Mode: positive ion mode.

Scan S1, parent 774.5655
strong (>30%): 184.072 [C9H12O4+•] 774.554 731.502
medium (5-30%): 185.072 164.007 633.518
weak (<5%): 186.077 124.996 86.098 594.580
Which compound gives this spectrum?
Ion formula probably C42H81NO9P+. Likely class: Glycerophospholipids. (p = 0.80). Observed at 368 s.

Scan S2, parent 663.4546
strong (>30%): 551.328 [C34H48O4P+] 495.266 [C30H40O4P+] 607.388 [C38H56O4P+] 663.455 [C42H64O4P+ (precursor)]
medium (5-30%): 439.210 551.437 327.213 383.126 552.334 425.420
Identity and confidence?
Likely Tris(2,4-di-tert-butylphenyl)phosphate, CC(C)(C)c1ccc(OP(=O)(Oc2ccc(C(C)(C)C)cc2C(C)(C)C)Oc2ccc(C(C)(C)C)cc2C(C)(C)C)c(C(C)(C)C)c1 (C42H63O4P, [M+H]+). Likely class: Organic phosphoric acids and derivatives. (p = 0.77). Observed at 368 s.
Chance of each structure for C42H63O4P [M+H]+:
  Tris(2,4-di-tert-butylphenyl)phosphate, CC(C)(C)c1ccc(OP(=O)(Oc2ccc(C(C)(C)C)cc2C(C)(C)C)Oc2ccc(C(C)(C)C)cc2C(C)(C)C)c(C(C)(C)C)c1 (0.77)
  tris(3,5-ditert-butylphenyl) phosphate, CC(C)(C)c1cc(OP(=O)(Oc2cc(C(C)(C)C)cc(C(C)(C)C)c2)Oc2cc(C(C)(C)C)cc(C(C)(C)C)c2)cc(C(C)(C)C)c1 (0.04)
  none of these (0.19)

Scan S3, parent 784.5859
strong (>30%): 784.582 [C42H84NNaO8P+ (precursor)] 725.509 [C39H75NaO8P+]
medium (5-30%): 146.979 601.523 184.070 579.536
weak (<5%): 86.096 [C5H12N+] 602.511 [C36H69NNaO4+] 725.674 724.552
Annotation?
Ion formula probably C42H84NNaO8P+. Likely class: Glycerophospholipids. (p = 0.63). Observed at 369 s.

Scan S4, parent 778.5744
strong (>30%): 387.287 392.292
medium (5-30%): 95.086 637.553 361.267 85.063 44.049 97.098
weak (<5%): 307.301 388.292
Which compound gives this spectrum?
Ion formula C45H81NO7P+; adduct and structure open. Observed at 369 s.

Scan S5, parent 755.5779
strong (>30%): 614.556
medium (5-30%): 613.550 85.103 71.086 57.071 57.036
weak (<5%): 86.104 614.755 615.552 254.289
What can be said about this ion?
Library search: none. Formula: undetermined. Neutral losses: C2H8NO4P to 614.556. Low-mass fragments fit 71.086 C5H11+. Observed at 373 s.

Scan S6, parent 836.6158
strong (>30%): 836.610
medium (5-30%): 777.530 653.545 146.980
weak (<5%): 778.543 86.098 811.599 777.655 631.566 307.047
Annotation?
Ion formula probably C46H88NNaO8P+. Observed at 379 s.

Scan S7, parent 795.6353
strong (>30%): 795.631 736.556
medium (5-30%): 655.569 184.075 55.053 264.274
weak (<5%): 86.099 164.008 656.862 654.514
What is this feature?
Ion formula probably C44H89N2NaO6P+. Observed at 390 s.

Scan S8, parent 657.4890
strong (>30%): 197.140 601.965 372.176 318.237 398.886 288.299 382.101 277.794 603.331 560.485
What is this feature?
Ion formula probably C39H70KO5+. This ion alone may not settle the call. Some main peaks are unassigned, so the spectrum may be mixed. Observed at 392 s.

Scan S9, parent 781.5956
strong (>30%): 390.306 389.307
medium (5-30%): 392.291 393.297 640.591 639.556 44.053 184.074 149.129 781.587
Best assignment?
Ion formula probably C45H83NO7P+. Likely class: Glycerophospholipids. The selected precursor is its M+1 isotope peak. (p = 0.76). Observed at 395 s.

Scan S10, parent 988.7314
strong (>30%): 646.613 [C42H80NO3+] 970.720 [C54H100NO13+]
medium (5-30%): 628.598 647.616 264.267 [C18H34N+] 616.589 [C37H78NO5+] 971.719
weak (<5%): 601.995 646.856 82.058
Which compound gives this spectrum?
A weak lead: Hex2Cer 42:2;O3, C54H101NO14, [M+H]+. (p = 0.60). Observed at 398 s.

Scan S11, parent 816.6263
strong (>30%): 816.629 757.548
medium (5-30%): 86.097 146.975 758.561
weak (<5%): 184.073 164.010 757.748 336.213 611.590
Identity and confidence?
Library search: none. Formula: undetermined. Neutral losses: C3H9N to 757.548. Low-mass fragments fit 86.097 C5H12N+. Observed at 400 s.

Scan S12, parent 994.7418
strong (>30%): 670.635 [C41H84NO5+]
medium (5-30%): 652.627 [C41H82NO4+] 671.638
weak (<5%): 634.615 976.722 670.936
What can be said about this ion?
Ion C53H104NO15+, likely [M+H]+ of C53H103NO15; structure open. Likely class: Sphingolipids. (p = 1.00). Observed at 402 s.
Chance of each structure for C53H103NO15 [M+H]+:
  CCCCCCCCCCCCCCCCCCCCCC(O)C(=O)NC(COC1OC(COC2OC(CO)C(O)C(O)C2O)C(O)C(O)C1O)C(O)C(O)CCCCCCCCCCCCCC (0.10)
  none of these (0.90)

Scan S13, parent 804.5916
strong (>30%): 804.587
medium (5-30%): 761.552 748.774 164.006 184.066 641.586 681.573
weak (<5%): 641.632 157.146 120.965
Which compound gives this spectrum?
Ion formula C45H84NNaO7P+; adduct and structure open. This ion alone may not settle the call. Observed at 403 s.

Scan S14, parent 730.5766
strong (>30%): 339.289 [C21H39O3+] 392.291 [C20H43NO4P+]
medium (5-30%): 589.559 [C39H73O3+] 44.047 340.293
weak (<5%): 265.257 149.132 [C11H17+] 135.117 123.121 289.289
Best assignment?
A weak lead: PE O-36:2, C41H80NO7P, [M+H]+. (p = 0.52). Observed at 406 s.

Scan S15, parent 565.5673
strong (>30%): 282.278 [C18H36NO+] 310.311 [C20H40NO+] 327.336 [C20H43N2O+] 281.295 [C18H37N2+]
medium (5-30%): 309.322 299.305 [C18H39N2O+] 565.570 [C36H73N2O2+ (precursor)] 57.072
weak (<5%): 278.289 297.302
Annotation?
[M+H]+ of C36H72N2O2; probably N-[2-(hexadecanoylamino)ethyl]octadecanamide, CCCCCCCCCCCCCCCCCC(=O)NCCNC(=O)CCCCCCCCCCCCCCC or a near isomer. (p = 0.72). Observed at 406 s.
Chance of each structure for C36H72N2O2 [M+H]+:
  N-[2-(hexadecanoylamino)ethyl]octadecanamide, CCCCCCCCCCCCCCCCCC(=O)NCCNC(=O)CCCCCCCCCCCCCCC (0.72)
  none of these (0.28)

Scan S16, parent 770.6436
strong (>30%): 184.073 [C5H15NO4P+]
medium (5-30%): 770.653 264.268 [C18H34N+] 752.641 629.576 86.094
weak (<5%): 711.529 104.110 728.531 147.892
What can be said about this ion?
Probably PC O-37:1, C45H90NO7P, as [M+H-H2O]+. (p = 0.76). Observed at 409 s.

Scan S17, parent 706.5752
strong (>30%): 565.558 [C37H73O3+]
medium (5-30%): 71.085 [C5H11+] 85.099 184.071 282.267 566.567 57.069 392.679 615.207 565.168
What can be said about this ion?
Ion formula probably C39H81NO7P+. Likely class: Glycerophospholipids. (p = 0.76). Observed at 410 s.

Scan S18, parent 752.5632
strong (>30%): 611.575 [C40H76NaO2+] 59.054
medium (5-30%): 133.101 [C10H13+] 145.993 189.160 339.289 441.226 589.579 709.528 152.903
Which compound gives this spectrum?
A weak lead: PE O-36:2, C41H80NO7P, [M+Na]+. This ion alone may not settle the call. (p = 0.54). Observed at 410 s.

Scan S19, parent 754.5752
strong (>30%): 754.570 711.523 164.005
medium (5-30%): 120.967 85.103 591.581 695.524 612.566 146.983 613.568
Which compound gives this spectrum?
Ion formula C41H82NNaO7P+; adduct and structure open. This ion alone may not settle the call. Observed at 413 s.

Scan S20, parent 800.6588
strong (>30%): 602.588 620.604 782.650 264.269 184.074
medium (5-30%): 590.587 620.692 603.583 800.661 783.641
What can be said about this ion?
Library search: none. Formula: undetermined. Neutral losses: H2O to 782.650. Observed at 413 s.

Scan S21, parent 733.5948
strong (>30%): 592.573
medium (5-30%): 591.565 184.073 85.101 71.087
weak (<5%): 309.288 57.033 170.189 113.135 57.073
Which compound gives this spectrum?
Ion formula probably C41H83NO7P+. Likely class: Glycerophospholipids. The selected precursor is its M+1 isotope peak. (p = 0.86). Observed at 415 s.

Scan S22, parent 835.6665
strong (>30%): 835.671 [C47H93N2NaO6P+ (precursor)] 776.593 [C44H84NNaO6P+]
medium (5-30%): 652.591 185.081 777.593 587.559 146.978
weak (<5%): 184.068 619.846 810.658
Annotation?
Ion C47H93N2NaO6P+, likely [M+Na]+ of C47H93N2O6P; structure open. (p = 0.76). Observed at 415 s.

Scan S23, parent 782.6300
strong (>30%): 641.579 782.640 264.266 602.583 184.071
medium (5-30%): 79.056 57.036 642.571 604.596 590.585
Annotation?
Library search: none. Formula: undetermined. Observed at 416 s.

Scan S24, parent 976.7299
strong (>30%): 634.613 [C41H80NO3+] 958.721 [C53H100NO13+]
medium (5-30%): 616.605 [C41H78NO2+] 60.046 264.263 635.615 959.704 [C53H99O14+]
weak (<5%): 617.618 796.654 605.546
What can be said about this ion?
Ion formula probably C53H102NO14+. (p = 0.52). Observed at 418 s.

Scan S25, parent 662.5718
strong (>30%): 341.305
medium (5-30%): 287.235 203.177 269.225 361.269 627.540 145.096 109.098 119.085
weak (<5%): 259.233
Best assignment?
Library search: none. Formula: undetermined. Low-mass fragments fit 145.096 C6H13N2O2+, 119.085 C9H11+. Observed at 419 s.

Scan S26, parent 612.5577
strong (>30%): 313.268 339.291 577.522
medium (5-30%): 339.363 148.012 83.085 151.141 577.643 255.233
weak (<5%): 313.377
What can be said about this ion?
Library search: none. Formula: undetermined. Neutral losses: H2O + NH3 to 577.522. Low-mass fragments fit 83.085 C6H11+. Observed at 422 s.

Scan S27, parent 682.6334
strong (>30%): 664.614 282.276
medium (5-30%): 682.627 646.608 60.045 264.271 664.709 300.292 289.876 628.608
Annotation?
Ion formula probably C42H84NO5+. Observed at 429 s.

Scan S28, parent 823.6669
strong (>30%): 823.665 [C46H93N2NaO6P+ (precursor)] 764.590 [C43H84NNaO6P+]
medium (5-30%): 640.601 184.070 86.099
weak (<5%): 288.916 683.610 765.475 765.603 694.583
What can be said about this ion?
Ion C46H93N2NaO6P+, likely [M+Na]+ of C46H93N2O6P; structure open. (p = 0.82). Observed at 430 s.

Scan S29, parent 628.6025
strong (>30%): 264.269 [C18H34N+]
medium (5-30%): 109.096 282.280 [C18H36NO+] 411.342 528.690 262.266 185.135 113.131 610.573 71.090
Which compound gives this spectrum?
Ion formula probably C42H78NO2+. Likely class: Sphingolipids. (p = 0.76). Observed at 432 s.

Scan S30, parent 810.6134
strong (>30%): 184.072 [C7H10N3O3+] 669.624
medium (5-30%): 113.135 625.509 [C36H70N2O4P+] 751.532 184.130 554.506 430.433 412.333 57.067
Best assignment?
A weak lead: SM 40:6;O3, C45H81N2O7P, [M+NH4]+. (p = 0.58). Observed at 433 s.

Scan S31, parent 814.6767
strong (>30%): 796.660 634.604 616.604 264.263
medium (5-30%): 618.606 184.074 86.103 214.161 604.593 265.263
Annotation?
Ion formula C47H92NO9+; adduct and structure open. Observed at 433 s.

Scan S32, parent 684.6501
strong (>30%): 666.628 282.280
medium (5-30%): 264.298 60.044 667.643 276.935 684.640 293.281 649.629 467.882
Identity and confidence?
Ion formula C42H86NO5+; adduct and structure open. Some main peaks are unassigned, so the spectrum may be mixed. Observed at 441 s.

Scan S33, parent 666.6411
strong (>30%): 648.630 [C42H82NO3+] 300.289 [C18H38NO2+] 327.345 282.279 [C18H36NO+] 630.615 [C42H80NO2+]
medium (5-30%): 60.045 [C2H6NO+] 648.562 86.058 300.357 318.303
Identity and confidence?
Ion C42H84NO4+, likely [M+H]+ of C42H83NO4; structure open. Likely class: Sphingolipids. (p = 0.96). Observed at 443 s.

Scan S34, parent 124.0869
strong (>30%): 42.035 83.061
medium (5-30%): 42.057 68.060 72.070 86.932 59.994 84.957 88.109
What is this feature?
Ion formula C6H10N3+; adduct and structure open. This scan alone may not settle the call. Some main peaks are unassigned, so the spectrum may be mixed. Observed at 444 s.

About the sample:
Species: Canis lupus familiaris
Method: LC-QTOF CSH column, positive mode, MS/MS
Material: duodenum contents (pooled)
Project: Metabolomics Workbench ST000328 - GNPS - Primary metabolites at different points along dog gastrointestinal tract (CSH chromatography)
MassIVE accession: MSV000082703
